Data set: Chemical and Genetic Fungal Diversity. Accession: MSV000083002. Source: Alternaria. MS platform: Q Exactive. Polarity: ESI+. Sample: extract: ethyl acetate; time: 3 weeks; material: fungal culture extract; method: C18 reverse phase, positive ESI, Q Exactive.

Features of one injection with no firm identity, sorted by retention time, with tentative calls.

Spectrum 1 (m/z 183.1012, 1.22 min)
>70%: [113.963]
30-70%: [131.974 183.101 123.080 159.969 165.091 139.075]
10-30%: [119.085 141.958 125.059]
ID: Ion C10H15O3+, likely [M+H]+ of C10H14O3; structure open. Estimated probability 0.78.
Peak formulas, by exact mass: 119.085: C9H11+ loss of CH2O2 + H2O; 123.080: C8H11O+ loss of C2H4O2; 125.059: C7H9O2+ loss of C3H6O; 139.075: C8H11O2+ loss of C2H4O; 165.091: C10H13O2+ loss of H2O; 183.101: C10H15O3+ (precursor)

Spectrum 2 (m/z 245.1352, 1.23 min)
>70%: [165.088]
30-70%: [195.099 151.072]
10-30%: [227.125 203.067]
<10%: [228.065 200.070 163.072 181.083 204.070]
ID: Tentative composition C8H17N6O3+. Estimated probability 0.70.
Peak formulas, by exact mass: 163.072: C6H7N6+ loss of C2H10O3; 165.088: C6H9N6+ loss of C2H8O3; 181.083: C6H9N6O+ loss of C2H8O2; 195.099: C7H11N6O+ loss of CH6O2; 227.125: C8H15N6O2+ loss of H2O
Possible structures for C8H16N6O3 [M+H]+ (probability): COCNc1nc(NCO)nc(NCOC)n1: 0.30; COCN(COC)c1nc(N)nc(NCO)n1: 0.18; something else: 0.52

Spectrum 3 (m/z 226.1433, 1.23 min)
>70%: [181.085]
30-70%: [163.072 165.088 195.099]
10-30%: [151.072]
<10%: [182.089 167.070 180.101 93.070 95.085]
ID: Tentative composition C12H20NO3+. Some main peaks are unassigned, so the spectrum may be mixed.

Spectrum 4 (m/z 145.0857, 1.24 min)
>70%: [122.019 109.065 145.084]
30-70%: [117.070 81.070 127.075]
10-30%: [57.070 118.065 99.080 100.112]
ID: Ion C7H13O3+, likely [M+H]+ of C7H12O3; structure open. Estimated probability 0.87.
Peak formulas, by exact mass: 57.070: C4H9+ loss of C3H4O3; 81.070: C6H9+ loss of CH2O2 + H2O; 99.080: C6H11O+ loss of CH2O2; 109.065: C7H9O+ loss of 2 H2O; 127.075: C7H11O2+ loss of H2O; 145.084: C7H13O3+ (precursor)

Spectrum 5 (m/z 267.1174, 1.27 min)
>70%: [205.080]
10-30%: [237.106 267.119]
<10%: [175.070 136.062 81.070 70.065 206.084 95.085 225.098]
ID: Ion C8H16N6NaO3+, likely [M+Na]+ of C8H16N6O3; structure open. Estimated probability 0.77.
Peak formulas, by exact mass: 205.080: C6H10N6NaO+ loss of C2H6O2; 237.106: C7H14N6NaO2+ loss of CH2O; 267.119: C8H16N6NaO3+ (precursor)
Possible structures for C8H16N6O3 [M+Na]+ (probability): COCN(COC)c1nc(N)nc(NCO)n1: 0.47; COCNc1nc(NCO)nc(NCOC)n1: 0.10; COCNc1nc(N)nc(N(CO)COC)n1: 0.05; something else: 0.38

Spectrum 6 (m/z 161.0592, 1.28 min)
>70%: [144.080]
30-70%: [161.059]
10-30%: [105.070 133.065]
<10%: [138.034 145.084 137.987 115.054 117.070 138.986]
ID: Composition C10H9O2+; not identified further. Some main peaks are unassigned, so the spectrum may be mixed.

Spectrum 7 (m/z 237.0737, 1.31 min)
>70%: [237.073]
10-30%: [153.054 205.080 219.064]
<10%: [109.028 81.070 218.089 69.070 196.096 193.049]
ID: Tentative composition C10H14NaO5+. This scan alone may not settle the call. Estimated probability 0.80.
Peak formulas, by exact mass: 69.070: C5H9+; 81.070: C6H9+; 109.028: C6H5O2+; 153.054: C8H9O3+ loss of C2H5NaO2; 237.073: C10H14NaO5+ (precursor)

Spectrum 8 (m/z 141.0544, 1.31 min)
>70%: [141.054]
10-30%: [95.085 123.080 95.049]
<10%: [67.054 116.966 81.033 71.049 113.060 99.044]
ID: Ion C7H9O3+, likely [M+H]+ of C7H8O3; structure open. Estimated probability 0.74.
Peak formulas, by exact mass: 67.054: C5H7+ loss of C2H2O3; 71.049: C4H7O+ loss of C3H2O2; 81.033: C5H5O+ loss of C2H4O2; 95.049: C6H7O+ loss of CH2O2; 99.044: C5H7O2+ loss of C2H2O; 113.060: C6H9O2+ loss of CO; 141.054: C7H9O3+ (precursor)

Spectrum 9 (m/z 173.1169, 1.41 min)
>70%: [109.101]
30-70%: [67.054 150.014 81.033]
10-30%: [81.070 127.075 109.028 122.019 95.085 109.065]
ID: Neutral losses: C2H6O to 127.075, CH2O2 + H2O to 109.101. Low-mass fragments fit 127.075 C7H11O2+, 109.101 C8H13+, 95.085 C7H11+, 81.070 C6H9+, 67.054 C5H7+. Formula: undetermined. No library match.

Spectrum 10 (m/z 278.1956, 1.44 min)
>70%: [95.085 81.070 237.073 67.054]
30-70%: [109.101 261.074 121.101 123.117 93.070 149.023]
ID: Tentative composition C13H28NO5+. The call may need more than this one scan. Estimated probability 0.71.
Peak formulas, by exact mass: 67.054: C5H7+; 81.070: C6H9+; 93.070: C7H9+; 95.085: C7H11+; 109.101: C8H13+; 123.117: C9H15+

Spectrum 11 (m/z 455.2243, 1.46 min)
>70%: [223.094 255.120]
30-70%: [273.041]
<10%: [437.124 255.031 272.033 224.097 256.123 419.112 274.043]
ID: Tentative composition C21H36NaO9+. Estimated probability 0.51.
Peak formulas, by exact mass: 223.094: C10H16NaO4+; 255.120: C11H20NaO5+

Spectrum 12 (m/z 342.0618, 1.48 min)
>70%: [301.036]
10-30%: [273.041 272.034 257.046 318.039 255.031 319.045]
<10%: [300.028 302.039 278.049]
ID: Probably not a sample metabolite as such: iron adduct ion, FeC13H20NO6+. Estimated probability 0.64.

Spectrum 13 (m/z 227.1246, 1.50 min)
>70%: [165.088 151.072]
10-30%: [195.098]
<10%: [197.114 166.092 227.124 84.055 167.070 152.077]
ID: Neutral losses: CH4O to 195.098. Ranked ion formulas (unconfirmed): C10H20NaO4+ 0.08. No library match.

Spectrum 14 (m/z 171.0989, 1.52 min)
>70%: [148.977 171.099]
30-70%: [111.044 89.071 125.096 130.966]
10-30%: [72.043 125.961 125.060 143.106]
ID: Low-mass fragments fit 125.060 C7H9O2+, 111.044 C6H7O2+. Formula: undetermined. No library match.

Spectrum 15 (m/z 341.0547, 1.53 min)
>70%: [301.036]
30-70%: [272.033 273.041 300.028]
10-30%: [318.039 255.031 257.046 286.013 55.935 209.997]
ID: Probably not a sample metabolite as such: iron adduct ion, FeC13H19NO6+. Estimated probability 0.79.

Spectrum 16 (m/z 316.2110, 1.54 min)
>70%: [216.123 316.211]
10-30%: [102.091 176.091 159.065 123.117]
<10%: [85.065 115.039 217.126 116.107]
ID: [M+H]+ of C16H29NO5; best candidate, uncertain: COC(=O)CCC(=O)OCCN1C(C)(C)CC(O)CC1(C)C. Estimated probability 0.65.
Peak formulas, by exact mass: 85.065: C5H9O+; 102.091: C5H12NO+; 115.039: C5H7O3+; 116.107: C6H14NO+; 123.117: C9H15+; 159.065: C7H11O4+; 176.091: C7H14NO4+; 216.123: C10H18NO4+; 316.211: C16H30NO5+ (precursor)
Possible structures for C16H29NO5 [M+H]+ (probability): COC(=O)CCC(=O)OCCN1C(C)(C)CC(O)CC1(C)C: 0.65; C=C(CC(=O)OC)OOCCN1C(C)(C)CC(O)CC1(C)C: 0.06; COC(=O)CCC(=O)OCCN1C(C)(C)CCC(O)C1(C)C: 0.03; something else: 0.26

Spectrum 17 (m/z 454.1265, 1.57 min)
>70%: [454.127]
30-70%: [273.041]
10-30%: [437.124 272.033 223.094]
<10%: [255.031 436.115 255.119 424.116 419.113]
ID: Neutral losses: H2O to 436.115, CH2O to 424.116. Ranked ion formulas (unconfirmed): C19H24N3O8S+ 0.83. Top candidate: [M+H]+ of C19H23N3O8S. Assuming C19H24N3O8S+: assigned ions: 436.115 C19H22N3O7S+, 424.116 C18H22N3O7S+, 255.119 C17H19S+. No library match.

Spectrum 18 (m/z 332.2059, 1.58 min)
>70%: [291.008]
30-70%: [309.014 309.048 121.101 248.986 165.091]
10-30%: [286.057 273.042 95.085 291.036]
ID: Tentative composition C16H30NO6+. This scan alone may not settle the call. Some main peaks are unassigned, so the spectrum may be mixed.

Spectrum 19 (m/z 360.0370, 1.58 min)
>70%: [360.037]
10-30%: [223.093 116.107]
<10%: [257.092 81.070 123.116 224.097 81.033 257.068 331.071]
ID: Low-mass fragments fit 123.116 C9H15+, 116.107 C6H14NO+, 81.070 C6H9+, 81.033 C5H5O+. Formula: undetermined. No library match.

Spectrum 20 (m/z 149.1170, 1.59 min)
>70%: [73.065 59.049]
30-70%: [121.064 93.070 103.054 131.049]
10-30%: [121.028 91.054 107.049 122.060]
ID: Ion C7H17O3+, likely [M+H]+ of C7H16O3; structure open.

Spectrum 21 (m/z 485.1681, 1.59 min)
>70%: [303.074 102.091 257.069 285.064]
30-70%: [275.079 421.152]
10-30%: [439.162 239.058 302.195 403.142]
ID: Neutral losses: CH2O2 to 439.162, CH2O2 + H2O to 421.152. Low-mass fragments fit 102.091 C5H12NO+. Ranked ion formulas (unconfirmed): C20H29N4O8S+ 0.19. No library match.

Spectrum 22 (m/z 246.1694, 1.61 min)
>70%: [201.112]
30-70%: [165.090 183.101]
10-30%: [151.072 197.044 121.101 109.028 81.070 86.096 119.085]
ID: Ion C12H24NO4+, likely [M+NH4]+ of C12H20O4; structure open. Estimated probability 0.90.
Peak formulas, by exact mass: 81.070: C6H9+; 109.028: C6H5O2+; 119.085: C9H11+; 165.090: C10H13O2+ loss of C2H11NO2; 183.101: C10H15O3+ loss of C2H9NO; 201.112: C10H17O4+ loss of C2H7N

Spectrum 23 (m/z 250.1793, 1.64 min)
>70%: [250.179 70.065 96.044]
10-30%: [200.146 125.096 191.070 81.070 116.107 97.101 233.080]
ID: Ion C15H24NO2+, likely [M+H]+ of C15H23NO2; structure open. Estimated probability 0.71.
Peak formulas, by exact mass: 70.065: C4H8N+; 81.070: C6H9+; 96.044: C5H6NO+; 97.101: C7H13+; 116.107: C6H14NO+; 125.096: C8H13O+; 250.179: C15H24NO2+ (precursor)
Possible structures for C15H23NO2 [M+H]+ (probability): 1-(2,3-dihydro-1H-pyrrol-1-yl)-2-methyldec-8-ene-1,3-dione, CC=CCCCCC(=O)C(C)C(=O)N1C=CCC1: 0.51; something else: 0.49

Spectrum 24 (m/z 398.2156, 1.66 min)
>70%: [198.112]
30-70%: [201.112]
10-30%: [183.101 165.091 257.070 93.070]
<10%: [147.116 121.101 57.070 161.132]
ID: Ranked ion formulas (unconfirmed): C20H32NO7+ 0.66. Top candidate: [M+NH4]+ of C20H28O7. Assuming C20H32NO7+: fragment formulas: 201.112 C10H17O4+, 198.112 C10H16NO3+, 183.101 C10H15O3+, 165.091 C10H13O2+, 161.132 C12H17+, 147.116 C11H15+, 93.070 C7H9+, 57.070 C4H9+. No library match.

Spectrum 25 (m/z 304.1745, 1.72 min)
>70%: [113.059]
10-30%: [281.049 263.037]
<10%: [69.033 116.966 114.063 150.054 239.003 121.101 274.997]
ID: [M+NH4]+ of C14H22O6; best candidate, uncertain: C=C(C)C(=O)OCCOCCOCCOC(=O)C(=C)C. This scan alone may not settle the call. Estimated probability 0.59.
Peak formulas, by exact mass: 113.059: C6H9O2+
Possible structures for C14H22O6 [M+NH4]+ (probability): C=C(C)C(=O)OCCOCCOCCOC(=O)C(=C)C: 0.59; something else: 0.41

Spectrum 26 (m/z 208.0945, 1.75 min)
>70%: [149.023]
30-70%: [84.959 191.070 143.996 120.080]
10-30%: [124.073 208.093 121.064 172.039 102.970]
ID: Tentative composition C9H15NNaO3+. This ion alone may not settle the call. Some main peaks are unassigned, so the spectrum may be mixed.

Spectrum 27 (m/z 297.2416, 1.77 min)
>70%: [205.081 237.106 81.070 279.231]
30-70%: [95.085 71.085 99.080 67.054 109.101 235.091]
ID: Composition C18H33O3+; not identified further. Estimated probability 1.00.
Peak formulas, by exact mass: 67.054: C5H7+; 71.085: C5H11+; 81.070: C6H9+; 95.085: C7H11+; 99.080: C6H11O+; 109.101: C8H13+; 279.231: C18H31O2+ loss of H2O

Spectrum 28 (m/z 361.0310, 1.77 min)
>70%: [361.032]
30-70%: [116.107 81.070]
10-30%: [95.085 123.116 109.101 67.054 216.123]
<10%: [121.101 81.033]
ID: Tentative composition C15H14KO8+. This ion alone may not settle the call.

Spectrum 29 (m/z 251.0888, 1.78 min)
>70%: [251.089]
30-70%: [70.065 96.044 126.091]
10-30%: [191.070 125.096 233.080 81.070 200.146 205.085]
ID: Neutral losses: CH2O2 to 205.085. Low-mass fragments fit 125.096 C8H13O+, 96.044 C5H6NO+, 81.070 C6H9+, 70.065 C4H8N+. Formula: undetermined. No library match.

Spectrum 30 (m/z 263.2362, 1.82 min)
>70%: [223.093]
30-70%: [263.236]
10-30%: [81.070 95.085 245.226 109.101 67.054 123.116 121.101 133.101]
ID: Composition C18H31O+; not identified further. Estimated probability 1.00.
Peak formulas, by exact mass: 67.054: C5H7+; 81.070: C6H9+; 95.085: C7H11+; 109.101: C8H13+; 123.116: C9H15+; 133.101: C10H13+; 245.226: C18H29+ loss of H2O; 263.236: C18H31O+ (precursor)

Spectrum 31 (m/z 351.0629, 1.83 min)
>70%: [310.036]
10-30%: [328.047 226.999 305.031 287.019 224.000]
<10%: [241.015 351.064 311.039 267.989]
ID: Probably not a sample metabolite as such: iron adduct ion, FeC14H19N2O5+. Estimated probability 0.74.

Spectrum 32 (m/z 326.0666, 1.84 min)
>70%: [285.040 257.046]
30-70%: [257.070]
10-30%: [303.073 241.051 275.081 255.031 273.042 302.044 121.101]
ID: Probably not a sample metabolite as such: iron adduct ion, FeC13H20NO5+. Estimated probability 0.72.

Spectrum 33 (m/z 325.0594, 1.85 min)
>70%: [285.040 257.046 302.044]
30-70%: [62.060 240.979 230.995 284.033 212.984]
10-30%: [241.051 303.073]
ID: Probably not a sample metabolite as such: iron adduct ion, FeC13H19NO5+. Estimated probability 0.67.

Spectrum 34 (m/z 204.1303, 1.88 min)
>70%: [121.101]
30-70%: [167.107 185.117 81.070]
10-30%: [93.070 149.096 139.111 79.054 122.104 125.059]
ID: Ion C10H19O4+, likely [M+H]+ of C10H18O4; structure open. What was isolated is the M+1 isotope of that ion. Estimated probability 0.85.
